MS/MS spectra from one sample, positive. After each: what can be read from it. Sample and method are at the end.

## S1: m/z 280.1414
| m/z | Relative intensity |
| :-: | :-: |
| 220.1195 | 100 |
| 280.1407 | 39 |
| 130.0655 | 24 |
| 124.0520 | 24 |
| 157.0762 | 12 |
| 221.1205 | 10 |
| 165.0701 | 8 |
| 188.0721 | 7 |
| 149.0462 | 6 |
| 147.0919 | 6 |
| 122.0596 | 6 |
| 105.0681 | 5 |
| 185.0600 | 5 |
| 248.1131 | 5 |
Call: Candidate ion formulas, none certain: C12H18N5O3+ (77% of fragment height). Small ions: 157.0762 C10H9N2+, 147.0919 C9H11N2+, 130.0655 C9H8N+. Often a marker: 130.0655 (indole methylene); isomers are possible. tR 239 s.

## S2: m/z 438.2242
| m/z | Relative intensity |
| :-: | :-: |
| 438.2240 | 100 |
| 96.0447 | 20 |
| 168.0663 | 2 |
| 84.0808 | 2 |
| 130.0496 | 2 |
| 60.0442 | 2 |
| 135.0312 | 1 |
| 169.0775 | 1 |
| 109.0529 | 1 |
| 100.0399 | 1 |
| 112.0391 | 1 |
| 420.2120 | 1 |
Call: Small ions: 130.0496 C5H8NO3+, 84.0808 C5H10N+, 60.0442 C2H6NO+. tR 231 s.

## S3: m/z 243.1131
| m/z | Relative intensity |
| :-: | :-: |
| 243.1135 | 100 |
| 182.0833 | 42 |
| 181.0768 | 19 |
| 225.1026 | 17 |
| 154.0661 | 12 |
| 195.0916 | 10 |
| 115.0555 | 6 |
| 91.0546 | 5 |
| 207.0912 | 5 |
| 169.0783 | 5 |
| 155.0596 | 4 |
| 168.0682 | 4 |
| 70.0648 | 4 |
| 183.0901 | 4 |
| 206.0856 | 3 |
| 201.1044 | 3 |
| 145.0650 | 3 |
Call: C14H15N2O2+; most likely C14H14N2O2 as [M+H]+. No structure assigned. Likely class: Harmala alkaloids. tR 231 s.
Chance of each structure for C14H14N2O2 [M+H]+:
Cordysinin E, OCC(O)Cc1nccc2c1[nH]c1ccccc12, p=0.46
Fusarindole C, OCCC(O)c1nccc2c1[nH]c1ccccc12, p=0.05
not listed, p=0.49
Assigned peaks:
243.1135 = C14H15N2O2+ (precursor)
225.1026 = C14H13N2O+ (H2O lost)
195.0916 = C13H11N2+ (CH4O2 lost)
181.0768 = C12H9N2+ (C2H6O2 lost)
154.0661 = C11H8N+ (C3H7NO2 lost)
145.0650 = C10H9O+ (C4H6N2O lost)
115.0555 = C9H7+
91.0546 = C7H7+
70.0648 = C4H8N+

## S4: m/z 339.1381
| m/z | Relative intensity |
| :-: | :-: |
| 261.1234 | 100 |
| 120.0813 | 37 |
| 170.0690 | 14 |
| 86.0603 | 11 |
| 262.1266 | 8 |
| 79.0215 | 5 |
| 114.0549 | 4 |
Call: Candidate ion formulas, none certain: C16H23N2O4S+ (96% of fragment height). The first would be C16H22N2O4S as [M+H]+. If C16H23N2O4S+: main product ions: 261.1234 C14H17N2O3+, 120.0813 C8H10N+, 114.0549 C5H8NO2+, 86.0603 C4H8NO+, 79.0215 C2H7OS+. tR 239 s.

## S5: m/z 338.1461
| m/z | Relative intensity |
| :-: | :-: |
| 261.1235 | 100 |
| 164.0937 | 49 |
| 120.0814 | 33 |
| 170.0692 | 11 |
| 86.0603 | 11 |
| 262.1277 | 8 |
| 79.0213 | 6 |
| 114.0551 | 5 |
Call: Small ions: 120.0814 C8H10N+, 114.0551 C5H8NO2+, 86.0603 C4H8NO+. Often a marker: 120.0814 (phenylalanine immonium); isomers are possible. tR 238 s.

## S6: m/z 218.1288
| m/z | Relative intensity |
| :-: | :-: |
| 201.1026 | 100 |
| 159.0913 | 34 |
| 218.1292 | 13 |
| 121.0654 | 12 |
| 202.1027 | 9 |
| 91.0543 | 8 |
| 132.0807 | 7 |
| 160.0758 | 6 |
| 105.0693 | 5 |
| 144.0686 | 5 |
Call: C12H16N3O+; most likely C12H15N3O as [M+H]+. No structure assigned. tR 229 s.
Chance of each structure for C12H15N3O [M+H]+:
2-amino-3-(1H-indol-3-yl)-N-methylpropanamide, CNC(=O)C(N)Cc1c[nH]c2ccccc12, p=0.13
not listed, p=0.87
Assigned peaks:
218.1292 = C12H16N3O+ (precursor)
201.1026 = C12H13N2O+ (NH3 lost)
160.0758 = C10H10NO+ (C2H6N2 lost)
132.0807 = C9H10N+ (C3H6N2O lost)
121.0654 = C8H9O+ (C4H7N3 lost)
91.0543 = C7H7+

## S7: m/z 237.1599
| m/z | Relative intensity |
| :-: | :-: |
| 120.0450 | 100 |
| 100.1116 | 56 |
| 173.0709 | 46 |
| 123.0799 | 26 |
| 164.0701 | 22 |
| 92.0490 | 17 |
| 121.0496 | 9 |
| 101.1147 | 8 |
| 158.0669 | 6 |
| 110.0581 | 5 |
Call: [M+H]+ of C13H20N2O2; best candidate, uncertain: Procaine, CCN(CC)CCOC(=O)c1ccc(N)cc1. The call may need more than this one scan. tR 226 s.
Chance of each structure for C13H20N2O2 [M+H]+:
Procaine, CCN(CC)CCOC(=O)c1ccc(N)cc1, p=0.60
Metabutethamine, CC(C)CNCCOC(=O)c1cccc(N)c1, p=0.03
not listed, p=0.37
Assigned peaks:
120.0450 = C7H6NO+
100.1116 = C6H14N+
92.0490 = C6H6N+

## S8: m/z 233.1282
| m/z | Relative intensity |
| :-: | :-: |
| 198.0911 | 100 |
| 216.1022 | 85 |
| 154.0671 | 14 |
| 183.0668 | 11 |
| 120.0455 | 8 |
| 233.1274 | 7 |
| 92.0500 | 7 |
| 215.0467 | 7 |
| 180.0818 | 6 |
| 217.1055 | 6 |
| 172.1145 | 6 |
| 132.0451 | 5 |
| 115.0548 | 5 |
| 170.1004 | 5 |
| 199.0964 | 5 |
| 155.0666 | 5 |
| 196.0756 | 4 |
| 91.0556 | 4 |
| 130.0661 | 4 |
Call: Ion formula C13H17N2O2+; adduct and structure open. A better scan would help confirm this. tR 232 s.

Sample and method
Source: Streptomyces sp. BRA-346
Acquired on: ESI-qQTOF Impact II
Dose: 100 ug/ml
Treatment: ampicillin
Medium: A1 medium
Study: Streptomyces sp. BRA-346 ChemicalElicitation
